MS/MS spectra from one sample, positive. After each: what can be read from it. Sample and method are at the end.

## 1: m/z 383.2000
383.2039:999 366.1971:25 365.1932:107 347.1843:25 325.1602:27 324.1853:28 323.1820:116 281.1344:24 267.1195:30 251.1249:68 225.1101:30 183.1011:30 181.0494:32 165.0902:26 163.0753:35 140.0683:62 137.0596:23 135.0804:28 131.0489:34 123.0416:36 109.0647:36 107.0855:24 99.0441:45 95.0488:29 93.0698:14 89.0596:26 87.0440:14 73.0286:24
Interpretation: Fragments with one fitting formula: 107.0855 C8H11+, 93.0698 C7H9+, 89.0596 C4H9O2+, 87.0440 C4H7O2+, 73.0286 C3H5O2+. Often a marker: 89.0596 (polyethylene glycol unit); isomers are possible. Observed at 2.2 min.

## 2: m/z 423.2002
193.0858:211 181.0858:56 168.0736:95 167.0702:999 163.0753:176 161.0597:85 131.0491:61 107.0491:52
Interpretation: Tentatively 5,5'-Dimethoxysecoisolariciresinol, COc1cc(CC(CO)C(CO)Cc2cc(OC)c(O)c(OC)c2)cc(OC)c1O (C22H30O8, [M+H]+). Observed at 2.2 min.
Peak formulas, by exact mass: 107.0491 = C7H7O+; 131.0491 = C9H7O+; 161.0597 = C10H9O2+; 163.0753 = C10H11O2+; 167.0702 = C9H11O3+; 181.0858 = C10H13O3+; 193.0858 = C11H13O3+
Chance of each structure for C22H30O8 [M+H]+: 5,5'-Dimethoxysecoisolariciresinol, COc1cc(CC(CO)C(CO)Cc2cc(OC)c(O)c(OC)c2)cc(OC)c1O (56%); COc1cc(CC(O)C(O)CC(O)CCc2cc(OC)c(O)c(OC)c2)ccc1O (4%); none of these (40%)

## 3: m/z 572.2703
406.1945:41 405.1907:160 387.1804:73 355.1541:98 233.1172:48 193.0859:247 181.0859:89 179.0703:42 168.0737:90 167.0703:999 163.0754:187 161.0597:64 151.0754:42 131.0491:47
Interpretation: [M+NH4]+ of C27H38O12; a weak lead is Ssioriside, COc1cc(CC(CO)C(COC2OCC(O)C(O)C2O)Cc2cc(OC)c(O)c(OC)c2)cc(OC)c1O or something close to it. Observed at 2.2 min.
Peak formulas, by exact mass: 131.0491 = C9H7O+; 151.0754 = C9H11O2+; 161.0597 = C10H9O2+; 163.0754 = C10H11O2+; 167.0703 = C9H11O3+; 179.0703 = C10H11O3+; 181.0859 = C10H13O3+; 193.0859 = C11H13O3+; 233.1172 = C14H17O3+; 405.1907 = C22H29O7+ (loss of C5H13NO5)
Chance of each structure for C27H38O12 [M+NH4]+: Ssioriside, COc1cc(CC(CO)C(COC2OCC(O)C(O)C2O)Cc2cc(OC)c(O)c(OC)c2)cc(OC)c1O (69%); none of these (31%)

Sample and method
Species: Homo sapiens
Acquired on: Q Exactive
Study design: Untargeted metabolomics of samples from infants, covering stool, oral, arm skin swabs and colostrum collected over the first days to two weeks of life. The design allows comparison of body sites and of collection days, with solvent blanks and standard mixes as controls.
Run details: time: day 4; material: oral cavity swab; method: C18 reverse phase, positive ESI, Q Exactive; extract: ethanol-water (9:1)
